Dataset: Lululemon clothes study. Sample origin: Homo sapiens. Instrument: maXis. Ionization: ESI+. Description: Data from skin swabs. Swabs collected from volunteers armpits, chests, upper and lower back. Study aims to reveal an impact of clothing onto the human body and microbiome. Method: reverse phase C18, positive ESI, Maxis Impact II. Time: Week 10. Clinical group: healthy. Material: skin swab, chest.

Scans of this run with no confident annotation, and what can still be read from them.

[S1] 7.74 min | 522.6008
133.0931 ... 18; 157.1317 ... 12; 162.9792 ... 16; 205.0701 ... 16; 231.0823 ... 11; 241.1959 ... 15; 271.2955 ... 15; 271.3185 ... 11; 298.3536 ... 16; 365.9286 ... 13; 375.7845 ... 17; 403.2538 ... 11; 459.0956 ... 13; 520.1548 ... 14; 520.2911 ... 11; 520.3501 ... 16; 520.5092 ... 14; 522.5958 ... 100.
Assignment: Best ion formula, uncertain: C36H76N+. A better scan would help confirm this. Some main peaks are unassigned, so the spectrum may be mixed.

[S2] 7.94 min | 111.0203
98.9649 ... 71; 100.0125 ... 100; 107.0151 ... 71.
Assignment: Best ion formula, uncertain: C2H8O3P+. Some main peaks are unassigned, so the spectrum may be mixed.

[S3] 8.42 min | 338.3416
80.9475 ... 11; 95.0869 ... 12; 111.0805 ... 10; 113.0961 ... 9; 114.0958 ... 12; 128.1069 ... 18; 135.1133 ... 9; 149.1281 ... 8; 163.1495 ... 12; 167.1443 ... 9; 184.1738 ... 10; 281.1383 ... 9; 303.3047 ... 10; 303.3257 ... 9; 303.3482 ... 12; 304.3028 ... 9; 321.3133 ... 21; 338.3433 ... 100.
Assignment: Ion C22H44NO+, likely [M+H]+ of C22H43NO; structure open.

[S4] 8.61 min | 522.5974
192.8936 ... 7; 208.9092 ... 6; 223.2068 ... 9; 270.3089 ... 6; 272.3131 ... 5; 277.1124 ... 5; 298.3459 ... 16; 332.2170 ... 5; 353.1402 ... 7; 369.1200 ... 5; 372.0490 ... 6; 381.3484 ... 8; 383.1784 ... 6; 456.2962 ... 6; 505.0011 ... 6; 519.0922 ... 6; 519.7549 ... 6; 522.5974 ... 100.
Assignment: Best ion formula, uncertain: C36H76N+.

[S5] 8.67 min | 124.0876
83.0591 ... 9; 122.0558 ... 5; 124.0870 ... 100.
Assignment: Best ion formula, uncertain: C6H10N3+. A better scan would help confirm this. Estimated probability 0.89.
Fragment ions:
- 124.0870 = C6H10N3+ precursor
- 83.0591 = C4H7N2+ (C2H3N lost)

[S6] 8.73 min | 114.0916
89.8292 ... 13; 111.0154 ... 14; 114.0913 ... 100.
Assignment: Best ion formula, uncertain: C6H12NO+. A better scan would help confirm this.

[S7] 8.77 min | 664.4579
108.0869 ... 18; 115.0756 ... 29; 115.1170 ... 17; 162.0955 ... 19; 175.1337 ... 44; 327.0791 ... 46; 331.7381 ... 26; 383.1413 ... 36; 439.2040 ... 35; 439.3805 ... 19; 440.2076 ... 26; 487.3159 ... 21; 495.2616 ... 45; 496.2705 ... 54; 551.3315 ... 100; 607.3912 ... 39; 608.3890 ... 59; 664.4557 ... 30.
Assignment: Best ion formula, uncertain: C42H64O4P+. The selected precursor is its M+1 isotope peak.

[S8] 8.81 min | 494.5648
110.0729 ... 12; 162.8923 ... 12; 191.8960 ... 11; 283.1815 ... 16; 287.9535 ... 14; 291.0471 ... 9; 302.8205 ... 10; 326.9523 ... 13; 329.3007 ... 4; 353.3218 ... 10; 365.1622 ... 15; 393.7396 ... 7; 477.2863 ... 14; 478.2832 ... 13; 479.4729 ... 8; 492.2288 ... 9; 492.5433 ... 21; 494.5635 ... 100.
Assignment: Best ion formula, uncertain: C34H72N+. A better scan would help confirm this. Some main peaks are unassigned, so the spectrum may be mixed.

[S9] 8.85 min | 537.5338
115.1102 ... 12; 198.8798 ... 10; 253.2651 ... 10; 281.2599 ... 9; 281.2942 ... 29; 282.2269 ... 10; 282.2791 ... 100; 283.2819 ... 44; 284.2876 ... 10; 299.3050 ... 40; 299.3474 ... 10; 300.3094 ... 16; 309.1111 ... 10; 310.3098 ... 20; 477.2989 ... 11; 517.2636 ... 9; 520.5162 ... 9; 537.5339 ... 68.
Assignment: Ion C34H69N2O2+, likely [M+H]+ of C34H68N2O2; structure open. Estimated probability 0.73.
Fragment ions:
- 537.5339 = C34H69N2O2+ precursor
- 310.3098 = C20H40NO+
- 299.3050 = C18H39N2O+
- 282.2791 = C18H36NO+
- 281.2942 = C18H37N2+
- 281.2599 = C17H33N2O+
- 253.2651 = C16H33N2+
- 115.1102 = C7H15O+
Chance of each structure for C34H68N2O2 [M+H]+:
- 0.28 N-[2-(hexadecanoylamino)ethyl]hexadecanamide, CCCCCCCCCCCCCCCC(=O)NCCNC(=O)CCCCCCCCCCCCCCC
- 0.05 2-hexyl-N-[2-(2-hexyldecanoylamino)ethyl]decanamide, CCCCCCCCC(CCCCCC)C(=O)NCCNC(=O)C(CCCCCC)CCCCCCCC
- 0.67 other

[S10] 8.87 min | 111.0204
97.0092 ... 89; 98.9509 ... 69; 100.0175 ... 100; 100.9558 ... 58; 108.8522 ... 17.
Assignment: Best ion formula, uncertain: C2H8O3P+.

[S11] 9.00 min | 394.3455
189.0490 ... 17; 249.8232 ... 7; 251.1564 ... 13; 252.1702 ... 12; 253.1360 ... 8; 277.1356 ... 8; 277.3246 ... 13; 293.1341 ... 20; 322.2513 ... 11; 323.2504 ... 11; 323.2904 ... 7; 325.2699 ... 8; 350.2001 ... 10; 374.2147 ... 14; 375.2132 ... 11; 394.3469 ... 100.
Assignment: Best ion formula, uncertain: C28H44N+. A better scan would help confirm this.

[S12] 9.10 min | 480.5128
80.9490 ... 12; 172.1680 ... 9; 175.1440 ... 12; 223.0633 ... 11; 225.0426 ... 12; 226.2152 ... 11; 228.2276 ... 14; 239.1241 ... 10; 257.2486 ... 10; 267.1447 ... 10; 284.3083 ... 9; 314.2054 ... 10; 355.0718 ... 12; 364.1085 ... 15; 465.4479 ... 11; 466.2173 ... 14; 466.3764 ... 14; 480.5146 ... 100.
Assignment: Best ion formula, uncertain: C32H66NO+. A better scan would help confirm this. Some main peaks are unassigned, so the spectrum may be mixed.

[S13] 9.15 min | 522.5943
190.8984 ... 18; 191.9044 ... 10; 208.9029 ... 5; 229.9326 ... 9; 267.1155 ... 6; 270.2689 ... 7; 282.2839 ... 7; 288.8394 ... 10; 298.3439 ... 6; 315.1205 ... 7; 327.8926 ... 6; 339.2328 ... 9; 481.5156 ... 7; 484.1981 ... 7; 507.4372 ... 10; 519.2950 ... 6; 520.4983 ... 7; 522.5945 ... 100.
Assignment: Best ion formula, uncertain: C36H76N+. A better scan would help confirm this.

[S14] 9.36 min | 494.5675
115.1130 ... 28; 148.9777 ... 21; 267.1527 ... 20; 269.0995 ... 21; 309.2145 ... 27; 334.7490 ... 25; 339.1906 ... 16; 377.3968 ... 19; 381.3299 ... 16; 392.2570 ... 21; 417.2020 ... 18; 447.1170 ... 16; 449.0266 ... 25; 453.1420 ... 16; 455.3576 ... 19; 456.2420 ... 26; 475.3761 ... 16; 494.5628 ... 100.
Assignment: Best ion formula, uncertain: C34H72N+. A better scan would help confirm this. Some main peaks are unassigned, so the spectrum may be mixed.

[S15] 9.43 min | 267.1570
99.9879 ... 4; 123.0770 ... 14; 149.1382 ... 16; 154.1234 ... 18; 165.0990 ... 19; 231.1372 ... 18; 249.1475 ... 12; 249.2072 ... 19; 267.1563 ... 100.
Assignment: Best ion formula, uncertain: C15H23O4+. A better scan would help confirm this.

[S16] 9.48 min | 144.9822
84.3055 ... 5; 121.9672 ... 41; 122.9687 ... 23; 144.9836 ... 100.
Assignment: Best ion formula, uncertain: C5H2N2NaS+. A better scan would help confirm this.

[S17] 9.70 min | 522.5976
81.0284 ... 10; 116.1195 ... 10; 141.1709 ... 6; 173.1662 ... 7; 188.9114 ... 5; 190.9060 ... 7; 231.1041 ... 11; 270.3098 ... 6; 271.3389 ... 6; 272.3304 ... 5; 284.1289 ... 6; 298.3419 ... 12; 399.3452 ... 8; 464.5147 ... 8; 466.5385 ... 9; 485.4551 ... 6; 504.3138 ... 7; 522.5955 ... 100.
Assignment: Best ion formula, uncertain: C36H76N+. A better scan would help confirm this.

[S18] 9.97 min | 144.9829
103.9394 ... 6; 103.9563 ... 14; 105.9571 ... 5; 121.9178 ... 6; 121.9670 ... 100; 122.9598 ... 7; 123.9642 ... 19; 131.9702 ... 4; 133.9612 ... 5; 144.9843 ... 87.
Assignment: Reads as inorganic or metal-containing ion. Estimated probability 0.80.

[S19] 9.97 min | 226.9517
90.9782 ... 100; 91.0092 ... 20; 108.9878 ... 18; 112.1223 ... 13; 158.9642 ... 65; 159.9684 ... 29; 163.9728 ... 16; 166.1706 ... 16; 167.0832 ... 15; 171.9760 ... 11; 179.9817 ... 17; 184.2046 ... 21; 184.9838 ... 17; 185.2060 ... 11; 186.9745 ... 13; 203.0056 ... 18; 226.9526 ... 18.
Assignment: Probably not a sample metabolite as such: salt cluster ion, C3HO4F3Na3+. A better scan would help confirm this. Estimated probability 0.95.

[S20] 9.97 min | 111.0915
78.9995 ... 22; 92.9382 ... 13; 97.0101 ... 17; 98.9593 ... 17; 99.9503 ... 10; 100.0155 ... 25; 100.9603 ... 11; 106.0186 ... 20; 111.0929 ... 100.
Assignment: Best ion formula, uncertain: C6H11N2+.

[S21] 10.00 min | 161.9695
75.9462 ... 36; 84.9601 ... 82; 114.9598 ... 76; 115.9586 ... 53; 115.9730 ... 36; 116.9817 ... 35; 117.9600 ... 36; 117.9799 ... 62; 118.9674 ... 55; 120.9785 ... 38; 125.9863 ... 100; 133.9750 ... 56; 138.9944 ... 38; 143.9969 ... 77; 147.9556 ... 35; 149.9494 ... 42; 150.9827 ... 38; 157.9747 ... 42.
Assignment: Reads as inorganic or metal-containing ion. A better scan would help confirm this. Estimated probability 0.77.
